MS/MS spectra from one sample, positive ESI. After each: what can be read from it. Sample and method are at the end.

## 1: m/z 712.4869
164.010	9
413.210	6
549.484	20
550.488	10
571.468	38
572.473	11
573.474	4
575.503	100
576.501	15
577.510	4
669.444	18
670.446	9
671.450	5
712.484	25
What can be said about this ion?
Ion C37H72NNaO8P+, likely [M+Na]+ of C37H72NO8P; structure open. Retention 301 s.
Assigned peaks: 712.484: precursor; 669.444: C35H67NaO8P+ (C2H5N lost); 575.503: C35H68NaO4+ (C2H4NO4P lost); 571.468: C35H64NaO4+ (C2H8NO4P lost)

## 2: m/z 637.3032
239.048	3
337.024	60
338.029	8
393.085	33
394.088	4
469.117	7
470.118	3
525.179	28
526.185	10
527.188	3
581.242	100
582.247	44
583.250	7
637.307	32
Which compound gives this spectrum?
Ion formula probably C33H51O8P2+. Retention 264 s.
Assigned peaks: 637.307: precursor; 581.242: C29H43O8P2+ (C4H8 lost); 525.179: C25H35O8P2+ (C8H16 lost); 469.117: C21H27O8P2+ (C12H24 lost); 393.085: C15H23O8P2+
Candidates for C33H50O8P2 [M+H]+, with the chance of each: CC(C)(C)c1ccc(OP2(=O)OCC3(CO2)COP(=O)(Oc2ccc(C(C)(C)C)cc2C(C)(C)C)OC3)c(C(C)(C)C)c1, p=0.47; none of these, p=0.53

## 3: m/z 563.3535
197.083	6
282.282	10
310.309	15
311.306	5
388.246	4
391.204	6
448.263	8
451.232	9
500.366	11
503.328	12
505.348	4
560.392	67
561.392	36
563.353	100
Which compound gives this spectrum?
Ion formula probably C30H52NaO8+. Retention 338 s.

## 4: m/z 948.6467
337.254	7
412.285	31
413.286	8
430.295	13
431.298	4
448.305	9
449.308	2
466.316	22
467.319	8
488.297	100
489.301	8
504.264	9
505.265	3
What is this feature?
[2M+NH4]+ of C26H43NO6; best candidate, uncertain: glycocholic acid, CC(CCC(=O)NCC(=O)O)C1CCC2C3C(O)CC4CC(O)CCC4(C)C3CC(O)C12C. Likely class: Steroids and steroid derivatives. Another ion of the same compound would help confirm this. Retention 89 s.
Assigned peaks: 412.285: C26H38NO3+; 337.254: C24H33O+

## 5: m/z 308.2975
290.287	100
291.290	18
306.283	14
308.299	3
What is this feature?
Ion formula probably C20H38NO+. Retention 101 s.
Assigned peaks: 290.287: C20H36N+ (H2O lost)

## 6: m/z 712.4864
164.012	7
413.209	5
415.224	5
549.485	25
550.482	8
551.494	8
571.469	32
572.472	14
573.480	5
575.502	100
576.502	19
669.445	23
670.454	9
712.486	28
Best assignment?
Ion C37H72NNaO8P+, likely [M+Na]+ of C37H72NO8P; structure open. Retention 330 s.
Assigned peaks: 712.486: precursor; 669.445: C35H67NaO8P+ (C2H5N lost); 575.502: C35H68NaO4+ (C2H4NO4P lost); 571.469: C35H64NaO4+ (C2H8NO4P lost); 413.209: C19H35NaO6P+

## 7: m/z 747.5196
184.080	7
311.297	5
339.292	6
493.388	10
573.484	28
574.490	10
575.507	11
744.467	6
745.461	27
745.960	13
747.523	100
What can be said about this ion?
Ion C40H76O10P+, likely [M+H]+ of C40H75O10P; structure open. Retention 328 s.
Assigned peaks: 747.523: precursor; 575.507: C37H67O4+ (C3H9O6P lost); 493.388: C30H53O5+; 339.292: C21H39O3+; 311.297: C20H39O2+

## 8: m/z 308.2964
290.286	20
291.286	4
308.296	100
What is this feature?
Ion formula probably C20H38NO+. Retention 138 s.
Assigned peaks: 308.296: precursor; 290.286: C20H36N+ (H2O lost)

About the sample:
Species: Pseudomonas fluorescens
Acquired on: micrOTOF-Q II
Material: bacterial culture extract
Method: micrOTOF-Q II
Data set: 370 UK Pseudomonas
